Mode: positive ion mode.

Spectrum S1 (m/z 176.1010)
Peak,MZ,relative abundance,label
1,159.074,100,C6H11N2O3+ (loss of NH3)
2,113.070,25,C5H9N2O+ (loss of CH5NO2)
3,176.099,23,
4,116.069,21,C5H10NO2+ (loss of CH4N2O)
5,158.088,19,
6,80.945,14,
7,149.008,11,
8,90.053,8,C3H8NO2+ (loss of C3H6N2O)
9,139.045,8,
10,114.057,7,
11,88.033,7,
12,98.980,7,
13,134.099,7,
14,153.012,7,
15,140.071,6,
16,130.097,6,C5H12N3O+ (loss of CH2O2)
17,129.101,6,
18,170.975,6,
19,152.977,6,
20,172.983,5,
21,87.041,5,
22,130.992,5,
23,112.069,5,
24,120.063,5,
25,142.086,4,
Annotation: Likely Citrulline, NC(=O)NCCCC(N)C(=O)O (C6H13N3O3, [M+H]+). A better scan would help confirm this. (p = 0.81). Eluted at 0.2 min.
Structure candidates for C6H13N3O3 [M+H]+, most likely first: Citrulline, NC(=O)NCCCC(N)C(=O)O, p=81%; none of these, p=19%

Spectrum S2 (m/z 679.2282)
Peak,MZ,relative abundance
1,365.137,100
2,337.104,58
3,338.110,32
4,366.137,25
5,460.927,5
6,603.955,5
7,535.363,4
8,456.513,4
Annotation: Formula candidates: C26H39N4O17+, score 0.09. Eluted at 0.1 min.

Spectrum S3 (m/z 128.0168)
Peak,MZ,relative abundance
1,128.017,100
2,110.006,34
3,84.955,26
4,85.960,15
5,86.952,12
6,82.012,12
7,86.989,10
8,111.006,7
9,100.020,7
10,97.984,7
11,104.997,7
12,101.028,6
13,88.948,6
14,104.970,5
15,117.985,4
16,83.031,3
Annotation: Tentatively Pyrithione, On1ccccc1=S (C5H5NOS, [M+H]+). Eluted at 0.2 min.

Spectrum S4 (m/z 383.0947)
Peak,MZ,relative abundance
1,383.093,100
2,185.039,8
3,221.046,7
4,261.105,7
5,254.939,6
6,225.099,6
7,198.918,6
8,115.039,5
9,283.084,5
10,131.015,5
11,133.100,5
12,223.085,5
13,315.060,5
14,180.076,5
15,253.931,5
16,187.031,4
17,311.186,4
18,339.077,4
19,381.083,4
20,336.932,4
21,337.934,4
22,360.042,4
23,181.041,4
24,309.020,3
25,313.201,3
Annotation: Best ion formula, uncertain: C15H20NaO10+. A better scan would help confirm this. Eluted at 1.8 min.

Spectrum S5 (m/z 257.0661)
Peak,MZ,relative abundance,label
1,170.056,100,
2,257.067,73,precursor
3,225.038,70,C10H9O6+ (loss of CH4O)
4,179.032,30,C9H7O4+ (loss of C2H6O3)
5,169.048,25,C8H9O4+ (loss of C3H4O3)
6,163.071,14,
7,181.049,12,C9H9O4+ (loss of C2H4O3)
8,171.059,10,
9,153.053,8,C8H9O3+
10,226.043,7,
11,239.102,6,
12,239.131,5,
Annotation: Ion C11H13O7+, likely [M+H]+ of C11H12O7; structure open. (p = 0.72). Eluted at 0.4 min.

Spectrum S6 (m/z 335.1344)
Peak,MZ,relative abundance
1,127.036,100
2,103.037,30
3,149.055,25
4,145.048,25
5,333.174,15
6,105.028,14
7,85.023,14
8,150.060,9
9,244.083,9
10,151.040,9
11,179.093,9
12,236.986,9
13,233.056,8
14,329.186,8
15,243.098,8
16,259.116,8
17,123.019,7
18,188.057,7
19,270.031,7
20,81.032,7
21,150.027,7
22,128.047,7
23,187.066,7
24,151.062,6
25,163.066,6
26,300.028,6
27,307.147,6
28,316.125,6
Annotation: The ion is C14H23O9+. A better scan would help confirm this. Some main peaks are unassigned, so the spectrum may be mixed. Eluted at 2.0 min.

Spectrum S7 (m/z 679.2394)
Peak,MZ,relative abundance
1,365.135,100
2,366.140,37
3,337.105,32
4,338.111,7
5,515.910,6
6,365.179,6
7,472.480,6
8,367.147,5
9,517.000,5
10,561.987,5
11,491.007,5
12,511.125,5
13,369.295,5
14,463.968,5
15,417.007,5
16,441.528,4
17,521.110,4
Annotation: Best ion formula, uncertain: C35H35N8O5S+. A better scan would help confirm this. (p = 0.62). Eluted at 1.6 min.
Structure candidates for C35H34N8O5S [M+H]+, most likely first: [C-]#[N+]C(=Cc1cc2c(s1)-c1ccc(N(C)CCOC(=O)NCc3ccc(COc4nc(N)nc5nc[nH]c45)cc3)cc1C2(C)C)C(=O)OC, p=9%; COC(=O)C(C#N)=Cc1cc2c(s1)-c1ccc(N(C)CCOC(=O)NCc3ccc(COc4nc(N)nc5nc[nH]c45)cc3)cc1C2(C)C, p=4%; none of these, p=87%

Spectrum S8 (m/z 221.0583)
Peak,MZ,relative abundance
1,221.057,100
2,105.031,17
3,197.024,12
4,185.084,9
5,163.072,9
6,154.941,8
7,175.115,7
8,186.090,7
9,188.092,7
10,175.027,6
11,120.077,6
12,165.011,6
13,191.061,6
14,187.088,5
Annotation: Best ion formula, uncertain: C10H10ClN4+. The call may need more than this one scan. Eluted at 1.0 min.

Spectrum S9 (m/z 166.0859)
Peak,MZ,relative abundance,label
1,120.079,100,C8H10N+ (loss of CH2O2)
2,166.085,83,precursor
3,163.026,10,
4,131.047,8,
5,125.986,6,
6,162.006,6,
7,84.954,5,
8,105.030,5,
9,107.046,4,
Annotation: Ion C9H12NO2+, likely [M+H]+ of C9H11NO2; structure open. A better scan would help confirm this. (p = 0.85). Eluted at 0.6 min.
Structure candidates for C9H11NO2 [M+H]+, most likely first: Phenylalanine, NC(Cc1ccccc1)C(=O)O, p=14%; none of these, p=86%

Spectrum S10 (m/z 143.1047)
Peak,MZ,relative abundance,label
1,143.104,100,precursor
2,125.094,38,C6H14NaO+ (loss of H2O)
3,97.100,13,
4,107.082,12,
5,85.057,8,
6,113.955,3,
7,113.968,3,
8,91.048,3,
9,86.065,2,
10,89.935,2,
11,128.030,2,
12,134.954,2,
13,83.083,2,
14,118.887,2,
Annotation: Best ion formula, uncertain: C6H16NaO2+. Another ion of the same compound would help confirm this. (p = 0.80). Eluted at 1.5 min.

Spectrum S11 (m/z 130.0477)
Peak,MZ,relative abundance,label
1,130.048,100,precursor
2,84.040,37,C2H7NNaO+ (loss of CH2O2)
3,112.084,2,
4,101.015,2,
5,128.017,2,
Annotation: The ion is C3H9NNaO3+. A better scan would help confirm this. (p = 0.94). Eluted at 0.3 min.

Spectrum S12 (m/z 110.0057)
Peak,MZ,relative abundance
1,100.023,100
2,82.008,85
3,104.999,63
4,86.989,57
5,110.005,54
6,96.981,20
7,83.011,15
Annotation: The ion is C5H4NS+. Another ion of the same compound would help confirm this. Some main peaks are unassigned, so the spectrum may be mixed. Eluted at 0.2 min.

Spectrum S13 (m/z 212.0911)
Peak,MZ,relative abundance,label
1,212.091,100,precursor
2,149.058,33,C9H9O2+ (loss of CH5NO2)
3,126.053,18,
4,87.040,8,
5,105.029,7,
6,150.061,4,
7,200.004,2,
8,123.041,2,
Annotation: Best ion formula, uncertain: C10H14NO4+. A better scan would help confirm this. (p = 0.77). Eluted at 0.5 min.

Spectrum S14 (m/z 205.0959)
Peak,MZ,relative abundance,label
1,188.069,100,C11H10NO2+ (loss of NH3)
2,146.056,11,
3,189.073,9,
4,144.043,7,C9H6NO+ (loss of C2H7NO)
5,162.073,4,
Annotation: Tentatively Tryptophan, NC(Cc1c[nH]c2ccccc12)C(=O)O (C11H12N2O2, [M+H]+). A better scan would help confirm this. (p = 0.59). Eluted at 1.3 min.
Structure candidates for C11H12N2O2 [M+H]+, most likely first: Tryptophan, NC(Cc1c[nH]c2ccccc12)C(=O)O, p=59%; 2-(1H-indol-3-ylmethylamino)acetic acid, O=C(O)CNCc1c[nH]c2ccccc12, p=16%; none of these, p=25%

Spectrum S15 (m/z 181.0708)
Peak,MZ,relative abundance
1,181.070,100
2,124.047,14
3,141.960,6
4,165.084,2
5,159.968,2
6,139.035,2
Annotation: Best ion formula, uncertain: C7H9N4O2+. Eluted at 1.6 min.

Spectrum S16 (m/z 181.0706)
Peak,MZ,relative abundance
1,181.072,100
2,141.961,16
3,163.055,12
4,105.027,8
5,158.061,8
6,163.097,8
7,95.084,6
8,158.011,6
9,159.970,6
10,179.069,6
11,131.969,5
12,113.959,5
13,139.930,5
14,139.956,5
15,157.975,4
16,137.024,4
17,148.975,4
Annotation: The ion is C7H9N4O2+. A better scan would help confirm this. Eluted at 1.0 min.

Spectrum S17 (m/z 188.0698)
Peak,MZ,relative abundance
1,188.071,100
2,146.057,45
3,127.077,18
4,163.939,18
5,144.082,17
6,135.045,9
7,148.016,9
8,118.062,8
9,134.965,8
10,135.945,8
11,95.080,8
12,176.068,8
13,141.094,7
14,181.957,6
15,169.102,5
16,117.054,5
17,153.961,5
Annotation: Best ion formula, uncertain: C11H10NO2+. Eluted at 1.3 min.

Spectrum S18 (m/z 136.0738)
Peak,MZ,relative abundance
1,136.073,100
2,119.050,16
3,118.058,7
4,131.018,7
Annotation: Best ion formula, uncertain: C6H11NNaO+. A better scan would help confirm this. Eluted at 0.4 min.

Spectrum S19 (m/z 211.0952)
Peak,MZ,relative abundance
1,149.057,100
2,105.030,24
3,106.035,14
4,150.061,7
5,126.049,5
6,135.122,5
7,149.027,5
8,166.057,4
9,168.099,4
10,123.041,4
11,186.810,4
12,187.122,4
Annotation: Best ion formula, uncertain: C11H15O4+. A better scan would help confirm this. Some main peaks are unassigned, so the spectrum may be mixed. Eluted at 0.7 min.

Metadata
Organism or sample type: Homo sapiens
Mass spectrometer: maXis
Study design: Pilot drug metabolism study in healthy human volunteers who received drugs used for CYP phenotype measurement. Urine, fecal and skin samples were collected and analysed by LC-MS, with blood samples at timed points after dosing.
Run details: clinical group: healthy; material: skin
Project: DrugMetabolism
